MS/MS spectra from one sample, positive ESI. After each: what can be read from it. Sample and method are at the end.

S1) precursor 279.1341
279.1338 , 70.65 C14H19N2O4+ precursor
263.1064 , 11.98
246.0759 , 6.81
177.1039 , 6.50 C10H13N2O+
175.0872 , 6.73 C10H11N2O+
173.1304 , 7.91
137.0801 , 8.77
136.0762 , 100.00 C8H10NO+
129.1044 , 7.05
120.0818 , 8.69 C8H10N+
119.0508 , 12.14
116.0717 , 82.32 C5H10NO2+
114.0539 , 6.19
86.1002 , 5.95
Which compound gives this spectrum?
Likely tyrosyl-proline, NC(Cc1ccc(O)cc1)C(=O)N1CCCC1C(=O)O or a close isomer (C14H18N2O4, [M+H]+). Retention 1.8 min.
Possible structures for C14H18N2O4 [M+H]+ (probability): tyrosyl-proline, NC(Cc1ccc(O)cc1)C(=O)N1CCCC1C(=O)O, p=0.43 | other, p=0.57

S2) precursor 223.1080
223.1092 , 75.59 C11H15N2O3+ precursor
206.9910 , 5.51
177.1038 , 39.06 C10H13N2O+
176.1067 , 5.98
173.1299 , 10.39
167.0899 , 14.17
166.0869 , 100.00 C9H12NO2+
147.1157 , 7.87
130.0874 , 7.87 C6H12NO2+
129.1031 , 22.84
121.0861 , 6.46
120.0830 , 88.96
112.0878 , 8.03
84.0810 , 11.34 C5H10N+
What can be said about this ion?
Likely Glycyl-phenylalanine, NCC(=O)NC(Cc1ccccc1)C(=O)O or a close isomer (C11H14N2O3, [M+H]+). A better scan would help confirm this. Retention 1.9 min.
Possible structures for C11H14N2O3 [M+H]+ (probability): Glycyl-phenylalanine, NCC(=O)NC(Cc1ccccc1)C(=O)O, p=0.84 | other, p=0.16

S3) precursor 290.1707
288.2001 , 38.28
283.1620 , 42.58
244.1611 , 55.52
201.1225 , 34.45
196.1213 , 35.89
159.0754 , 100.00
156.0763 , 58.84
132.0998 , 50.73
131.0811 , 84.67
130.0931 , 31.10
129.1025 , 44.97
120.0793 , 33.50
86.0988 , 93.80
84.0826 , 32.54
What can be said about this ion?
Composition C12H24N3O5+; not identified further. Retention 1.9 min.

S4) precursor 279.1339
279.1342 , 100.00 C14H19N2O4+ precursor
277.1397 , 5.55
263.1013 , 7.30
262.1075 , 6.25 C14H16NO4+
185.1311 , 4.70
177.1054 , 4.63
147.0451 , 4.63 C9H7O2+
137.0809 , 8.21
136.0759 , 85.84 C8H10NO+
120.0808 , 6.95 C8H10N+
119.0493 , 5.47 C8H7O+
117.0717 , 4.77
116.0729 , 48.00
87.0574 , 6.81
Best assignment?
Ion C14H19N2O4+, likely [M+H]+ of C14H18N2O4; structure open. A better scan would help confirm this. Retention 1.9 min.

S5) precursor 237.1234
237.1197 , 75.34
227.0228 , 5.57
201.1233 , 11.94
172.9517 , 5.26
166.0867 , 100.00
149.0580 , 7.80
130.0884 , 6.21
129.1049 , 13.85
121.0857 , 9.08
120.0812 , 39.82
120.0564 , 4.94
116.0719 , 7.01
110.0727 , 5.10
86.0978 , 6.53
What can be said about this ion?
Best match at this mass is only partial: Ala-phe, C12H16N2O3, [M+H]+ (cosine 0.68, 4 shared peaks). Candidate ion formulas, none certain: C12H17N2O3+ 0.45. Low-mass fragments fit 120.0812 C8H10N+. Retention 1.9 min.

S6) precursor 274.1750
274.1786 , 32.42 C12H24N3O4+ precursor
235.1191 , 20.23
185.1306 , 15.41
157.0975 , 93.12 C7H13N2O2+
147.1137 , 16.09 C6H15N2O2+
143.0817 , 58.64 C6H11N2O2+
133.0326 , 20.23
130.0901 , 12.65
129.1030 , 100.00 C6H13N2O+
118.0888 , 21.61
116.0707 , 23.91 C5H10NO2+
110.0729 , 13.33
106.0520 , 18.40 C6H6N2+•
86.0972 , 56.79 C5H12N+
What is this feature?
Ion C12H24N3O4+, likely [M+H]+ of C12H23N3O4; structure open. A better scan would help confirm this. Retention 1.9 min.
Possible structures for C12H23N3O4 [M+H]+ (probability): Ala-Ala-Leu, CC(C)CC(NC(=O)C(C)NC(=O)C(C)N)C(=O)O, p=0.25 | Ala-Ala-Ile, CCC(C)C(NC(=O)C(C)NC(=O)C(C)N)C(=O)O, p=0.06 | other, p=0.69

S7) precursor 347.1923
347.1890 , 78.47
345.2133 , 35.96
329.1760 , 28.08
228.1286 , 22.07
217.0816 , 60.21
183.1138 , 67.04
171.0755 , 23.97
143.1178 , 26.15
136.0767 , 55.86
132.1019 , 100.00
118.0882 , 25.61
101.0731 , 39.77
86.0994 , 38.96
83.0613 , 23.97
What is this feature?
Low-mass fragments fit 136.0767 C8H10NO+, 83.0613 C4H7N2+. Retention 1.9 min.

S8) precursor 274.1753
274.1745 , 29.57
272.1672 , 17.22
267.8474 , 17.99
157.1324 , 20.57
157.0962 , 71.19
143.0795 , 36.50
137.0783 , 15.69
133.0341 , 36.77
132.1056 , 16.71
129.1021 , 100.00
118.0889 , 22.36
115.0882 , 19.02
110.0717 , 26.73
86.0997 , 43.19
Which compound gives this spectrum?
Composition C12H24N3O4+; not identified further. A better scan would help confirm this. Retention 1.9 min.

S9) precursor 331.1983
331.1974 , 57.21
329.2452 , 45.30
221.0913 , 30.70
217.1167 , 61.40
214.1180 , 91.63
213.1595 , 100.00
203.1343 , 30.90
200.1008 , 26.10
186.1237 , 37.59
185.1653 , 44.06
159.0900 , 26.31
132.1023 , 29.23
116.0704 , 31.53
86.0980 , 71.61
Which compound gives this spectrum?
Composition C14H27N4O5+; not identified further. A better scan would help confirm this. Retention 1.9 min.

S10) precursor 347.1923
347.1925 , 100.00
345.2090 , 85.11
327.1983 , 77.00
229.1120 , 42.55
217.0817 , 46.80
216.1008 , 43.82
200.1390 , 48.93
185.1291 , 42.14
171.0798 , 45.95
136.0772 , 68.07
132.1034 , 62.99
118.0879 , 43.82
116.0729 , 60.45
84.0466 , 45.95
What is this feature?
Tentative composition C14H27N4O6+. A better scan would help confirm this. Retention 1.9 min.

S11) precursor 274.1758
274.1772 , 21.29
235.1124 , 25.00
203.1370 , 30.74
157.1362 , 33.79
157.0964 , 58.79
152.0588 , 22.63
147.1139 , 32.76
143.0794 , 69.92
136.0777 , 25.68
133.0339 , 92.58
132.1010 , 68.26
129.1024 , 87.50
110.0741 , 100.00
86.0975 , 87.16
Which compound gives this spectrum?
Composition C12H24N3O4+; not identified further. A better scan would help confirm this. Retention 1.9 min.

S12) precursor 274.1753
274.1753 , 24.04 C12H24N3O4+ precursor
235.1197 , 29.32
203.1372 , 22.20
159.0920 , 23.43 C10H11N2+
143.0815 , 100.00 C6H11N2O2+
133.0338 , 31.57
132.1022 , 37.48 C6H14NO2+
130.0860 , 20.17 C6H12NO2+
129.1036 , 53.17 C6H13N2O+
118.0917 , 19.75
116.0728 , 21.59
115.0874 , 24.84 C5H11N2O+
110.0728 , 24.65
86.0985 , 72.90
What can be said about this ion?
Ion C12H24N3O4+, likely [M+H]+ of C12H23N3O4; structure open. A better scan would help confirm this. Retention 1.9 min.
Possible structures for C12H23N3O4 [M+H]+ (probability): Ala-Ala-Leu, CC(C)CC(NC(=O)C(C)NC(=O)C(C)N)C(=O)O, p=0.25 | Ala-Ala-Ile, CCC(C)C(NC(=O)C(C)NC(=O)C(C)N)C(=O)O, p=0.06 | other, p=0.69

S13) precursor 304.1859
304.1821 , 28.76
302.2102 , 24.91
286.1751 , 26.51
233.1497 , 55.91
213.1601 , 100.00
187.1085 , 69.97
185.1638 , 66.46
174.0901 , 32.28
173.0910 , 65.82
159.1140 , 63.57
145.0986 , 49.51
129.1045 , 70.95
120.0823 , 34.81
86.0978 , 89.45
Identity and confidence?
Tentative composition C13H26N3O5+. A better scan would help confirm this. Retention 1.9 min.

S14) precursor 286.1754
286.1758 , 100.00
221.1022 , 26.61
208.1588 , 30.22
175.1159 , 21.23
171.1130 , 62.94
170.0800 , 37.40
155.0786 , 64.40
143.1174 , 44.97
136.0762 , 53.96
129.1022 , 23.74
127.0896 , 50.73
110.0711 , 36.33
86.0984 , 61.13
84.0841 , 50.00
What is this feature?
Composition C13H24N3O4+; not identified further. A better scan would help confirm this. Retention 1.9 min.

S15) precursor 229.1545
229.1545 , 100.00 C11H21N2O3+ precursor
225.1505 , 1.01
219.1448 , 1.30
213.1577 , 0.97
212.0909 , 0.87
185.1617 , 3.80
147.1132 , 1.10
129.1035 , 3.20 C6H13N2O+
117.0742 , 2.38
116.0719 , 60.06 C5H10NO2+
114.0949 , 1.13
87.1026 , 0.97
86.0987 , 39.77
84.0822 , 1.41
Best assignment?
Ion C11H21N2O3+, likely [M+H]+ of C11H20N2O3; structure open. A better scan would help confirm this. Retention 2.0 min.

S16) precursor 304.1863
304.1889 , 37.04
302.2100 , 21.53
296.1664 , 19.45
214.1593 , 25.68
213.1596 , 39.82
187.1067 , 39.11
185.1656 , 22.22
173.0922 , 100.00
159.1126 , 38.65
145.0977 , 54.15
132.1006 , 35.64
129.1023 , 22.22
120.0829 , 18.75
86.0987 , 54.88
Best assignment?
Tentative composition C13H26N3O5+. A better scan would help confirm this. Retention 2.0 min.

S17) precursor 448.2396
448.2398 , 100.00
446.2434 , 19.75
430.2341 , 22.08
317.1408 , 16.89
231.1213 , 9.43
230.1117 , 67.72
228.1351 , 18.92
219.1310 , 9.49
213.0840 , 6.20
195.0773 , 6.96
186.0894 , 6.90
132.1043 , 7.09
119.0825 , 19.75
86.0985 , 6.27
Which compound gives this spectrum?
Tentative composition C18H34N5O8+. A better scan would help confirm this. Retention 2.0 min.

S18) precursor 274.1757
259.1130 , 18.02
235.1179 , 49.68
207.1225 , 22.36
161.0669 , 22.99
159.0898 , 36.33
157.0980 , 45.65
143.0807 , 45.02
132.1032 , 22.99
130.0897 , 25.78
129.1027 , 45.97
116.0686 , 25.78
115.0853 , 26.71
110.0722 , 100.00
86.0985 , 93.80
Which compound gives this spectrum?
Composition C12H24N3O4+; not identified further. A better scan would help confirm this. Retention 2.0 min.

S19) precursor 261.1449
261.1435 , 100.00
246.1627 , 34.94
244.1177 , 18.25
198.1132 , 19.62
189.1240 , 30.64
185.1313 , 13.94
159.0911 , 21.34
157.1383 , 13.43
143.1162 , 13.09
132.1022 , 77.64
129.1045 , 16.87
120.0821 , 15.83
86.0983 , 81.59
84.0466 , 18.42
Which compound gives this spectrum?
Precursor loses C5H7NO3 to 132.1022. Low-mass fragments fit 132.1022 C6H14NO2+. Retention 2.0 min.

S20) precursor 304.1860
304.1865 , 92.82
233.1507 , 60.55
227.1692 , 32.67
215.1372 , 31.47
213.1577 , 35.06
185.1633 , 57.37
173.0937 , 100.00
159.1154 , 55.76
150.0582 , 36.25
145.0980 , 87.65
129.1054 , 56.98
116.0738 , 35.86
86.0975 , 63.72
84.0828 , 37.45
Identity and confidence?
Tentative composition C13H26N3O5+. This ion alone may not settle the call. Retention 2.0 min.

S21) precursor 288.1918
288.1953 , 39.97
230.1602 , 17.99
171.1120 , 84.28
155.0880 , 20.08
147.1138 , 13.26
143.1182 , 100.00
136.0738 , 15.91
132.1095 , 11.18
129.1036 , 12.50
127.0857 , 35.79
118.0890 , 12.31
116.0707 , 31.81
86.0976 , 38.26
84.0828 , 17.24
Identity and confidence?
Tentative composition C13H26N3O4+. A better scan would help confirm this. Retention 2.0 min.

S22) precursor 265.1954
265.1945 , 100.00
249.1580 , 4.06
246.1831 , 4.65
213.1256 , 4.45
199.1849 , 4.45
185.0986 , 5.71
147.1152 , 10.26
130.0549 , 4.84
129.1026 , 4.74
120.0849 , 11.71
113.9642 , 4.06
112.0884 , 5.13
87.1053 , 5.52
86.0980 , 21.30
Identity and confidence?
Not annotated. Retention 2.0 min.

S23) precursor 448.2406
448.2416 , 100.00 C18H34N5O8+ precursor
446.2193 , 13.65
431.2155 , 15.23 C18H31N4O8+
430.2307 , 8.78 C18H32N5O7+
317.1430 , 19.35
231.1141 , 8.13 C13H15N2O2+
230.1146 , 83.15 C9H16N3O4+
219.1355 , 11.03 C9H19N2O4+
195.0738 , 11.31 C4H11N4O5+
172.0748 , 7.39
136.0760 , 8.41 C8H10NO+
132.1039 , 9.06
119.0818 , 49.07 C4H11N2O2+
101.0717 , 8.60 C4H9N2O+
Which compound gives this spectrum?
Tentative composition C18H34N5O8+. Retention 2.0 min.

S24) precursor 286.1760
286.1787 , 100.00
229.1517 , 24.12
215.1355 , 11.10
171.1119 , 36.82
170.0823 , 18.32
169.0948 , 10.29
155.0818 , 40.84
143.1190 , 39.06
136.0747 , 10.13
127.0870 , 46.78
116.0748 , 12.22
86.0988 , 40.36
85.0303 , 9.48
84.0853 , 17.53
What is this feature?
Ion C13H24N3O4+, likely [M+H]+ of C13H23N3O4; structure open. Retention 2.0 min.

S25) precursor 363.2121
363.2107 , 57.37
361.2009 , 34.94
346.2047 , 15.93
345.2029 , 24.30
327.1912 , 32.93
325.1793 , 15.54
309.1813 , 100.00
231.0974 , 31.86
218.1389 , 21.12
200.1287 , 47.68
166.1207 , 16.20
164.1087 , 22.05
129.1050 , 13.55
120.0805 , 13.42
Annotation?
Precursor loses H2O to 345.2029, 3 H2O to 309.1813. Retention 2.0 min.

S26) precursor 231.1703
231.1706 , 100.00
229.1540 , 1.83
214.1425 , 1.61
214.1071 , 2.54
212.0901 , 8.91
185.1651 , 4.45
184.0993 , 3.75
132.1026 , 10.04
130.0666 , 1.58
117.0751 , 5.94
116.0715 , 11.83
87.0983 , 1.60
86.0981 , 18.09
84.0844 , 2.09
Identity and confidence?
Composition C11H23N2O3+; not identified further. A better scan would help confirm this. Retention 2.0 min.

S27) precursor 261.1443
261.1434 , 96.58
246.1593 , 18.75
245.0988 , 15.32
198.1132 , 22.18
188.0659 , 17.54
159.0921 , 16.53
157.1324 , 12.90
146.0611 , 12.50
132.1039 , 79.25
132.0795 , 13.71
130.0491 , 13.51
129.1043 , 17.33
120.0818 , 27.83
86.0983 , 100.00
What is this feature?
Low-mass fragments fit 159.0921 C10H11N2+, 120.0818 C8H10N+. Retention 2.0 min.

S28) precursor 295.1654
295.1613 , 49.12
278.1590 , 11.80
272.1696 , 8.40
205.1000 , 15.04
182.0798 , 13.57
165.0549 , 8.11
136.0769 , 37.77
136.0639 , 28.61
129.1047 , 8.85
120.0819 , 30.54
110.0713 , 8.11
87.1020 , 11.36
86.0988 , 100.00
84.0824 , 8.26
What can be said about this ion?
Composition C15H23N2O4+; not identified further. A better scan would help confirm this. Retention 2.0 min.

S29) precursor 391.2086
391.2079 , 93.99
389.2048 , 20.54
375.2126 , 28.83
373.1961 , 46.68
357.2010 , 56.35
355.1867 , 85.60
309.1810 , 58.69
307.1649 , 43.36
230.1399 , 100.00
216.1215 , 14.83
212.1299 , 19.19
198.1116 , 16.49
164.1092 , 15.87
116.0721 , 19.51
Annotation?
Tentative composition C17H31N2O8+. A better scan would help confirm this. Retention 2.0 min.

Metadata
Sample origin: Mus musculus
Acquired on: maXis
Preparation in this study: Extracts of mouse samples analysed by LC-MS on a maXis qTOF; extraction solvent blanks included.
Genotype: wild type
Model: STAM
Title: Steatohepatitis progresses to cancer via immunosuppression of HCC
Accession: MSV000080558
